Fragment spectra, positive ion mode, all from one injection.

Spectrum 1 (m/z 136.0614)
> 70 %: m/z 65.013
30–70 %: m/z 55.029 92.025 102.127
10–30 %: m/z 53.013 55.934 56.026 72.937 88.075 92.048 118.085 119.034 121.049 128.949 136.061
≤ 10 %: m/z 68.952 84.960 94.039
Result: The ion is C5H6N5+. tR 0.5 min.

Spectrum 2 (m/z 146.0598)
> 70 %: m/z 51.023 [C4H3+ (loss of C5H5NO)] 55.934 65.039 [C5H5+ (loss of C4H3NO)] 77.039 [C6H5+ (loss of C3H3NO)]
30–70 %: m/z 71.929 91.055 [C7H7+ (loss of C2HNO)]
10–30 %: m/z 53.002 [C3HO+ (loss of C6H7N)] 60.985 63.023 [C5H3+ (loss of C4H5NO)] 64.977 72.936 75.022 78.047 [C6H6+•] 84.959 89.038 [C7H5+ (loss of C2H3NO)] 90.047 [C7H6+•] 105.044 129.023
Result: The ion is C9H8NO+. Confidence 0.99. tR 2.2 min.

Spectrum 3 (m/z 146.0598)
> 70 %: m/z 65.039 [C5H5+ (loss of C4H3NO)] 89.039 [C7H5+ (loss of C2H3NO)]
30–70 %: m/z 55.934 64.977
10–30 %: m/z 51.023 [C4H3+ (loss of C5H5NO)] 63.024 71.928 72.937 78.997 88.029 90.044 91.053 [C7H7+ (loss of C2HNO)] 92.056 117.057 [C8H7N+•]
≤ 10 %: m/z 57.935 79.950 97.008 116.048
Result: The ion is C9H8NO+. A better scan would help confirm this. Confidence 0.97. tR 4.3 min.

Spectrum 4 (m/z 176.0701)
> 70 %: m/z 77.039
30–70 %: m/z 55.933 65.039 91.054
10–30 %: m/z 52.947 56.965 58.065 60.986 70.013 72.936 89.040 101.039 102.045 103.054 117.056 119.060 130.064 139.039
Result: The ion is C10H10NO2+. tR 4.8 min.

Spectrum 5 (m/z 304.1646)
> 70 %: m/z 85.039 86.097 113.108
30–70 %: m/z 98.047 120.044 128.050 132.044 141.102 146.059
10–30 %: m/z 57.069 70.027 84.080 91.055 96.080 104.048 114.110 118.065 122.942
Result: By mass alone: 141.102 C7H13N2O+, 118.065 C8H8N+, 113.108 C6H13N2+, 96.080 C6H10N+, 91.055 C7H7+, 86.097 C5H12N+, 85.039 C3H5N2O+, 84.080 C5H10N+, 57.069 C4H9+. Possible markers: 91.055 (benzyl or tropylium), 86.097 (leucine or isoleucine immonium), 84.080 (lysine or pipecolate immonium). Candidate ion formulas, none certain: C16H22N3O3+ (77% of fragment height). tR 5.0 min.

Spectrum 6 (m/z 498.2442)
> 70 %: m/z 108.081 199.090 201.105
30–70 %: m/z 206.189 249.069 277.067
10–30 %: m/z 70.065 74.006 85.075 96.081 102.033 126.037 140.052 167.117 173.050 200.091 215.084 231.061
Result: By mass alone: 108.081 C7H10N+, 102.033 C7H4N+, 96.081 C6H10N+, 85.075 C4H9N2+, 70.065 C4H8N+. Possible markers: 70.065 (proline immonium). tR 6.8 min.

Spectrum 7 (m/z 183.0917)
> 70 %: m/z 115.054 [C9H7+ (loss of C3H4N2)]
10–30 %: m/z 55.934 56.942 89.038 [C7H5+ (loss of C5H6N2)]
≤ 10 %: m/z 51.022 [C4H3+] 53.939 59.930 63.021 65.038 [C5H5+] 67.933 77.038 [C6H5+ phenyl] 114.044 116.058 128.061 129.067 130.064 140.050 [C10H6N+ (loss of C2H5N)] 155.068
Result: C12H10N2, seen as [M+H]+; assigned to Harman, Cc1nccc2c1[nH]c1ccccc12. A better scan would help confirm this. Confidence 0.93. tR 7.2 min.
Candidates for C12H10N2 [M+H]+, with the chance of each: Harman, Cc1nccc2c1[nH]c1ccccc12: 93% | not listed: 7%

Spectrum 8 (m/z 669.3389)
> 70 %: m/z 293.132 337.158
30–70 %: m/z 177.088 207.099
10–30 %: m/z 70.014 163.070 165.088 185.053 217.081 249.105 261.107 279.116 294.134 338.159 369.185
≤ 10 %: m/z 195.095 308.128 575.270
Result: Unassigned. tR 7.4 min.

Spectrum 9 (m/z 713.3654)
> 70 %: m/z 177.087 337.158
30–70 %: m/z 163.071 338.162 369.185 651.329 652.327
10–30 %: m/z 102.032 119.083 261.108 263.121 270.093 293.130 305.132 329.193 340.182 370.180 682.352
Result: Candidate ion formulas, none certain: C33H58N2NaO11S+ (91% of fragment height). tR 8.6 min.

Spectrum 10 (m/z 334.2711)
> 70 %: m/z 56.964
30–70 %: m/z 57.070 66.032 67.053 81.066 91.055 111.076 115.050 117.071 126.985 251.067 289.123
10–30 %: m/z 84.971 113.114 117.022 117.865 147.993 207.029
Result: By mass alone: 115.050 C4H7N2O2+, 91.055 C7H7+, 67.053 C5H7+, 57.070 C4H9+. Possible markers: 91.055 (benzyl or tropylium). tR 14.1 min.

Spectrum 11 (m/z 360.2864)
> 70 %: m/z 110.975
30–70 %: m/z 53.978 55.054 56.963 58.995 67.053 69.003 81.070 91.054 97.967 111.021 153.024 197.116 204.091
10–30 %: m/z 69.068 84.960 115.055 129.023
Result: By mass alone: 91.054 C7H7+, 81.070 C6H9+, 67.053 C5H7+, 55.054 C4H7+. Possible markers: 91.054 (benzyl or tropylium). tR 14.6 min.

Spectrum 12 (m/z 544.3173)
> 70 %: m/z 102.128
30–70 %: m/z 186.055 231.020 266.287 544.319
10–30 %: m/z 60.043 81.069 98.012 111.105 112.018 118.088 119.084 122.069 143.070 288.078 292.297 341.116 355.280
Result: By mass alone: 143.070 C7H11O3+, 102.128 C6H16N+, 81.069 C6H9+. tR 15.2 min.

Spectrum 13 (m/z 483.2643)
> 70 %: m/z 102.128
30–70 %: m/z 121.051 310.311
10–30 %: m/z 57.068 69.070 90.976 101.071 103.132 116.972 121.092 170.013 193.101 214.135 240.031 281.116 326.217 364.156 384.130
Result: By mass alone: 102.128 C6H16N+, 101.071 C4H9N2O+, 69.070 C5H9+. tR 16.4 min.

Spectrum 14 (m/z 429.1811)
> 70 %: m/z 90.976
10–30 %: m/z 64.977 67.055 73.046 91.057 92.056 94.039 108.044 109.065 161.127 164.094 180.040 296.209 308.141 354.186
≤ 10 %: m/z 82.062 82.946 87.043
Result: By mass alone: 109.065 C7H9O+, 108.044 C6H6NO+, 94.039 C4H4N3+. tR 17.7 min.

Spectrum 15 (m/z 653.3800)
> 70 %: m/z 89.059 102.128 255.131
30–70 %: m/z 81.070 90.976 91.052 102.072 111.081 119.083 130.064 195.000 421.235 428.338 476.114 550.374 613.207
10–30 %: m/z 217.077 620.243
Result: By mass alone: 111.081 C7H11O+, 102.128 C6H16N+, 89.059 C4H9O2+, 81.070 C6H9+. Possible markers: 89.059 (polyethylene glycol unit). Candidate ion formulas, none certain: C32H58N2NaO8S+ (68% of fragment height). tR 18.5 min.

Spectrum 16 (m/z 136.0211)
> 70 %: m/z 51.023 [C4H3+ (loss of C3H3NS)] 65.038 [C5H5+ (loss of C2HNS)] 77.038 [C6H5+ (loss of CHNS)]
30–70 %: m/z 57.987 66.041 68.979 [C3HS+ (loss of C4H5N)] 107.071 108.004
10–30 %: m/z 57.042 59.929 67.040 78.042 79.053 109.007
≤ 10 %: m/z 69.015 69.076 95.896 98.012
Result: Best ion formula, uncertain: C7H6NS+. Confidence 0.79. tR 18.6 min.

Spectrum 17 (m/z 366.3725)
> 70 %: m/z 55.054 [C4H7+] 57.069 [C4H9+]
30–70 %: m/z 88.075 [C4H10NO+]
10–30 %: m/z 69.070 [C5H9+] 71.085 [C5H11+] 74.060 [C3H8NO+] 83.085 [C6H11+] 102.091 [C5H12NO+] 166.985
≤ 10 %: m/z 56.057 57.033 [C3H5O+] 58.074 67.054 71.049 [C4H7O+] 85.101 116.107 [C6H14NO+] 165.978 284.294
Result: Ion C24H48NO+, likely [M+H]+ of C24H47NO; structure open. A better scan would help confirm this. Confidence 0.71. tR 18.7 min.
Candidates for C24H47NO [M+H]+, with the chance of each: N-cyclohexyloctadecanamide, CCCCCCCCCCCCCCCCCC(=O)NC1CCCCC1: 7% | not listed: 93%

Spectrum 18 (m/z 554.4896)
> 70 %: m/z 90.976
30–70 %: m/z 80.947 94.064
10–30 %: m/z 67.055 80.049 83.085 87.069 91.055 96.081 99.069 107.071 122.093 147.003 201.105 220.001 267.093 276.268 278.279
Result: By mass alone: 96.081 C6H10N+, 91.055 C7H7+, 83.085 C6H11+, 80.049 C5H6N+. tR 18.9 min.

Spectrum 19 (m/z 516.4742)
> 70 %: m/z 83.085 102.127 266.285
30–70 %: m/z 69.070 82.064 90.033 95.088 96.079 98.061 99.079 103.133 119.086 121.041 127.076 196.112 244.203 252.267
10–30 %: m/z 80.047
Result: By mass alone: 119.086 C9H11+, 102.127 C6H16N+, 90.033 C6H4N+, 83.085 C6H11+, 69.070 C5H9+. tR 19.1 min.

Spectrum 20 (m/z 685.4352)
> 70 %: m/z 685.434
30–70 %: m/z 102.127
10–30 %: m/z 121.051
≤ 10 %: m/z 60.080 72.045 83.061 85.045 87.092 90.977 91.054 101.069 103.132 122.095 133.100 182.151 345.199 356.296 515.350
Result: By mass alone: 122.095 C8H12N+, 121.051 C5H5N4+, 102.127 C6H16N+, 91.054 C7H7+, 87.092 C4H11N2+, 83.061 C4H7N2+, 60.080 C3H10N+. tR 19.3 min.

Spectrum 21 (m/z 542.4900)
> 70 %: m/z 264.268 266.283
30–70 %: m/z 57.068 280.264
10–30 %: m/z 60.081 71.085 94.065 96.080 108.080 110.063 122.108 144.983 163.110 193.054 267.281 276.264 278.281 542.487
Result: By mass alone: 96.080 C6H10N+, 94.065 C6H8N+, 71.085 C5H11+, 60.081 C3H10N+. tR 19.4 min.

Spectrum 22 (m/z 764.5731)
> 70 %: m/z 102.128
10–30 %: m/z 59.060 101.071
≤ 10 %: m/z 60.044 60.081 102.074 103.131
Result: By mass alone: 102.128 C6H16N+, 101.071 C4H9N2O+, 60.081 C3H10N+, 59.060 C2H7N2+. tR 20.2 min.

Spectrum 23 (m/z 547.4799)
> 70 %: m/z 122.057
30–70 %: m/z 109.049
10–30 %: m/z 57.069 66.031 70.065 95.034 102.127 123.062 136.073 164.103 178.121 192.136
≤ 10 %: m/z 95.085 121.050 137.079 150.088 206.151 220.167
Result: By mass alone: 109.049 C3H9O4+, 102.127 C6H16N+, 95.085 C7H11+, 70.065 C4H8N+. Possible markers: 70.065 (proline immonium). tR 20.5 min.

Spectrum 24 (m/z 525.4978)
> 70 %: m/z 70.065 [C4H8N+]
10–30 %: m/z 57.069 [C4H9+] 240.232 [C15H30NO+]
≤ 10 %: m/z 58.065 71.070 71.085 [C5H11+] 85.101 87.066 88.075 95.086 112.075 226.216 [C14H28NO+] 241.235
Result: Best ion formula, uncertain: C32H65N2O3+. Confidence 0.58. tR 20.6 min.

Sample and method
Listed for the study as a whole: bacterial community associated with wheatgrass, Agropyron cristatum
MS platform: Agilent iFunnel 6550 Q-ToF LC/MS System
Study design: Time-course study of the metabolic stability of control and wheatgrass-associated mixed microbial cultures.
Material: mixed microbial culture
Title: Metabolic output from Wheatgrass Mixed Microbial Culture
